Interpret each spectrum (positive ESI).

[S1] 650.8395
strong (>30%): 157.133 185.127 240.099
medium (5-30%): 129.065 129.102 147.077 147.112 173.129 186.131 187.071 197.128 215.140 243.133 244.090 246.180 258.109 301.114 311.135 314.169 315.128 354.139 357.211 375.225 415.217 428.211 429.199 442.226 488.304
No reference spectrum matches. Formula: undetermined. By mass alone: 147.112 C6H15N2O2+, 129.065 C5H9N2O2+. Retention time: 200 s.

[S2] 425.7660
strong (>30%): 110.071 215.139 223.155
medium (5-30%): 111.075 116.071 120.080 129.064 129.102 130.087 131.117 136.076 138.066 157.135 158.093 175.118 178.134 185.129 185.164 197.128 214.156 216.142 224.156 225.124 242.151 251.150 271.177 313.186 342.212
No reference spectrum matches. Formula: undetermined. By mass alone: 138.066 C6H8N3O+, 136.076 C8H10NO+, 116.071 C5H10NO2+. Retention time: 201 s.

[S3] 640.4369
strong (>30%): 171.113 [C8H15N2O2+] 244.166 [C11H22N3O3+] 284.196 [C14H26N3O3+] 640.438 [C31H58N7O7+ precursor]
medium (5-30%): 129.102 143.118 [C7H15N2O+] 147.112 [C6H15N2O2+] 172.115 226.155 [C11H20N3O2+] 239.176 [C13H23N2O2+] 245.168 285.200 357.250 [C17H33N4O4+] 397.281 [C20H37N4O4+]
weak (<5%): 130.085 199.180 [C11H23N2O+] 211.142 227.172 228.135 358.252 369.285 398.281 470.334
C31H58N7O7+; most likely C31H57N7O7 as [M+H]+. No structure assigned. Estimated probability 0.88. Retention time: 191 s.

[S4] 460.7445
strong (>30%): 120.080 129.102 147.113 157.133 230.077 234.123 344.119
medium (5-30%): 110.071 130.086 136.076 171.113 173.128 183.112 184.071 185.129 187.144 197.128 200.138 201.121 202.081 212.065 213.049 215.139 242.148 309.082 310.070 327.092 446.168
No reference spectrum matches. Formula: undetermined. By mass alone: 136.076 C8H10NO+, 110.071 C5H8N3+. Often a marker: 136.076 (tyrosine immonium), 110.071 (histidine immonium); isomers are possible. Retention time: 197 s.

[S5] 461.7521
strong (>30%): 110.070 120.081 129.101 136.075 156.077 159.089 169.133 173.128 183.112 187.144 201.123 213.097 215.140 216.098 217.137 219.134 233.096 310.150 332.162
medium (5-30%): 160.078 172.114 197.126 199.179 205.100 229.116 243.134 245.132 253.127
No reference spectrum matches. Formula: undetermined. By mass alone: 110.070 C5H8N3+. Often a marker: 110.070 (histidine immonium); isomers are possible. Retention time: 202 s.

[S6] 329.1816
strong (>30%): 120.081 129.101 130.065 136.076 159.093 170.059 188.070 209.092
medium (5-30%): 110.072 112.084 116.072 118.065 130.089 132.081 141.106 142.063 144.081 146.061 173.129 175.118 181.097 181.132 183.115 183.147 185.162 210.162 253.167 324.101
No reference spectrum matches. Formula: undetermined. By mass alone: 144.081 C10H10N+, 132.081 C9H10N+, 130.065 C9H8N+, 118.065 C8H8N+. Often a marker: 130.065 (indole methylene); isomers are possible. Retention time: 194 s.

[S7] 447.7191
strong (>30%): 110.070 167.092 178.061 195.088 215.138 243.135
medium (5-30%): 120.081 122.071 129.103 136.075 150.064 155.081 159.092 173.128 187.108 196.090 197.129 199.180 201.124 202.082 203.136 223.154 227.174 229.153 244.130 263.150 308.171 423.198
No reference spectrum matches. Formula: undetermined. By mass alone: 122.071 C6H8N3+, 110.070 C5H8N3+. Often a marker: 110.070 (histidine immonium); isomers are possible. Retention time: 202 s.

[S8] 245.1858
strong (>30%): 146.117 [C7H16NO2+]
medium (5-30%): 103.137 109.994 110.071 120.054 127.090 128.075 129.104 131.011 132.013 132.102 [C6H14NO2+] 137.973 140.034 141.112 143.117 [C7H15N2O+] 147.116 [C11H15+] 150.063 151.018 158.996 160.024 164.037 167.015 170.023 175.119 213.132 215.042 222.089 227.739
C12H25N2O3+; most likely C12H24N2O3 as [M+H]+. No structure assigned. Class: Carboxylic acids and derivatives. Estimated probability 0.79. Retention time: 198 s.

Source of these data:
Sample origin: Mus musculus
MS platform: maXis
Preparation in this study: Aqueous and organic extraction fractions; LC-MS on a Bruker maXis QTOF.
Extract: aqueous
Data set: Mouse dataset
Keywords: Mouse
